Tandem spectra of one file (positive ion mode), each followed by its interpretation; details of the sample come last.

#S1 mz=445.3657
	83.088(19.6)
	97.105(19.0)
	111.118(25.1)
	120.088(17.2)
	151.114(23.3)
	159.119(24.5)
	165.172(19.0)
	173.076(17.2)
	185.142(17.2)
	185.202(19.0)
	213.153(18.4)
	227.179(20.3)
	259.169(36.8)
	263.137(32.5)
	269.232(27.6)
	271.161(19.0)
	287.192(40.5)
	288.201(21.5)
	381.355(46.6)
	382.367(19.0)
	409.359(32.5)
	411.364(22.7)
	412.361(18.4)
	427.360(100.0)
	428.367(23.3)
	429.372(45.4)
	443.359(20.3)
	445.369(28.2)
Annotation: Ion formula probably C29H49O3+. Some main peaks are unassigned, so the spectrum may be mixed. Retention 498 s.

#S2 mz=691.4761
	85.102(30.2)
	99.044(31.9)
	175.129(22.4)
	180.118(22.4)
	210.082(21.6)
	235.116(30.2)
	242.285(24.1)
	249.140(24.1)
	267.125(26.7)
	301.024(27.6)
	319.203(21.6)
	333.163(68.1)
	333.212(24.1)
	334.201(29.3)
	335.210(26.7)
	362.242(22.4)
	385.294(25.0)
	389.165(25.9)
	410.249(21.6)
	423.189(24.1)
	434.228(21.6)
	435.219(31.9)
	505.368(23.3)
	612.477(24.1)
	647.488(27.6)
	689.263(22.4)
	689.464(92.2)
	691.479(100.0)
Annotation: Mass differences fit CO2 to 647.488. By mass alone: 85.102 C6H13+. Retention 498 s.

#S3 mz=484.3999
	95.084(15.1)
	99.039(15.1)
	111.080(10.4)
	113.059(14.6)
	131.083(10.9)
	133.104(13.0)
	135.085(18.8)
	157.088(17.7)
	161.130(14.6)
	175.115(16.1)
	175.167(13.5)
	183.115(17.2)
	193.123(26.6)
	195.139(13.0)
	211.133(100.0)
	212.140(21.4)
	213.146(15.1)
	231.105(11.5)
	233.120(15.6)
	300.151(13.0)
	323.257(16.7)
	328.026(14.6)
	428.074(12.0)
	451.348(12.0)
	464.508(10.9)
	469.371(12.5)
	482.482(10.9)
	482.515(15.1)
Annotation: Ion formula probably C28H54NO5+. Retention 501 s.
Peak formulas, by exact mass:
- m/z 323.257 C20H35O3+
- m/z 213.146 C12H21O3+
- m/z 211.133 C12H19O3+
- m/z 195.139 C12H19O2+
- m/z 193.123 C12H17O2+
- m/z 183.115 C14H15+
- m/z 175.167 C10H23O2+
- m/z 113.059 C6H9O2+
- m/z 111.080 C7H11O+
- m/z 95.084 C7H11+

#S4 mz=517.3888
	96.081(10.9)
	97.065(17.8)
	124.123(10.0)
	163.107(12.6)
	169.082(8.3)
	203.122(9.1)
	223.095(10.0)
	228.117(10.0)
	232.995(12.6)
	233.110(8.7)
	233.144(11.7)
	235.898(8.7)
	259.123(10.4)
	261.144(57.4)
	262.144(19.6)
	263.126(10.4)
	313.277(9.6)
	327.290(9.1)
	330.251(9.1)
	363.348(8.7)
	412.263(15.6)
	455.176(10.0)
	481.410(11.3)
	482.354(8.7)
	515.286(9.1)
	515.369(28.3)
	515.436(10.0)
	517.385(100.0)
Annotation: Mass differences fit H2O + NH3 to 482.354, HCl to 481.410. Retention 506 s.

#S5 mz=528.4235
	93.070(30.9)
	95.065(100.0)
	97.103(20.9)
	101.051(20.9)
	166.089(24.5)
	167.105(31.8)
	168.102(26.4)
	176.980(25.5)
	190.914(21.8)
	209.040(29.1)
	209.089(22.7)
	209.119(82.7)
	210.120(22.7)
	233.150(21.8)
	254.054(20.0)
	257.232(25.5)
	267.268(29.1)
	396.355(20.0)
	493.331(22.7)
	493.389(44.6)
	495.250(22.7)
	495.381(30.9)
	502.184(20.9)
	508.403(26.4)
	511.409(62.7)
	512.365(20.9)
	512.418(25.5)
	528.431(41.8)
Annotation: Mass differences fit H2O + NH3 to 493.389. By mass alone: 97.103 C7H13+. Retention 511 s.

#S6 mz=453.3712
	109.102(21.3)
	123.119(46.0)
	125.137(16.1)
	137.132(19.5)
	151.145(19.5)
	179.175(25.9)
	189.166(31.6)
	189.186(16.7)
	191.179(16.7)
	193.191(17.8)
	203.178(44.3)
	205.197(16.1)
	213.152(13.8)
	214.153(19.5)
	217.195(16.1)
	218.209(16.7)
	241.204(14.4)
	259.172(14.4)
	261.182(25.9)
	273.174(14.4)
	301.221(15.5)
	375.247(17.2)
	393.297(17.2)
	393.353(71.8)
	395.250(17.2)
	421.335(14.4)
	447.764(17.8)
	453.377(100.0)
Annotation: Ion formula probably C31H49O2+. Retention 535 s.

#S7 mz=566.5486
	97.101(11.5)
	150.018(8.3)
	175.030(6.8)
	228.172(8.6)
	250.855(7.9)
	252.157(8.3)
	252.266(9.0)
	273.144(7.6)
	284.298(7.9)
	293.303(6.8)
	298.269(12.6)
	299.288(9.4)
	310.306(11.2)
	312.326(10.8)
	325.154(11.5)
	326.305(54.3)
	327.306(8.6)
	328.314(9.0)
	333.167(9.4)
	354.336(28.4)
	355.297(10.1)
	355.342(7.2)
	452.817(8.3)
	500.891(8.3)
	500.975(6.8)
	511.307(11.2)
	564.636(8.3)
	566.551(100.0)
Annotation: Ion formula probably C36H72NO3+. Retention 593 s.

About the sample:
Mass spectrometer: maXis
Study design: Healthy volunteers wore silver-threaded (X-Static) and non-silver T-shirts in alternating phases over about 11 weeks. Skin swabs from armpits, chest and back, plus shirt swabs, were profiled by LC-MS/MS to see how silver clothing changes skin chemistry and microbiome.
Run type: blank
Method: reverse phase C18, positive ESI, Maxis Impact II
Study: Lululemon clothes study
MassIVE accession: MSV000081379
